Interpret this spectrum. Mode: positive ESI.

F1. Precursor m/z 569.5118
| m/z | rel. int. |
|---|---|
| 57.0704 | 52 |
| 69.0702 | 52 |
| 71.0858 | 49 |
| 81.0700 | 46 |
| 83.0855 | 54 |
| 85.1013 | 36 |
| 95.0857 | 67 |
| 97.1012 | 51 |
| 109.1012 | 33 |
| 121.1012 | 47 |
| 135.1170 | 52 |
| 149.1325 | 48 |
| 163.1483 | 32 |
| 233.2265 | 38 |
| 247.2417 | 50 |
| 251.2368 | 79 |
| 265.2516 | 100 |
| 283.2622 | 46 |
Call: Best ion formula, uncertain: C35H69O5+. Eluted at 412 s.
Annotated peaks: 57.0704 C4H9+ | 69.0702 C5H9+ | 71.0858 C5H11+ | 81.0700 C6H9+ | 83.0855 C6H11+ | 85.1013 C6H13+ | 95.0857 C7H11+ | 97.1012 C7H13+ | 109.1012 C8H13+ | 149.1325 C11H17+ | 163.1483 C12H19+ | 233.2265 C17H29+ | 247.2417 C18H31+ | 251.2368 C17H31O+ | 265.2516 C18H33O+ | 283.2622 C18H35O2+

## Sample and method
Sample origin: Homo sapiens
Acquired on: Q Exactive
Material: feces
Method: C18 positive ESI, Q Exactive
Clinical group: healthy
Extract: ethanol-water (9:1)
Project: Amerindians UrbanizationGradient
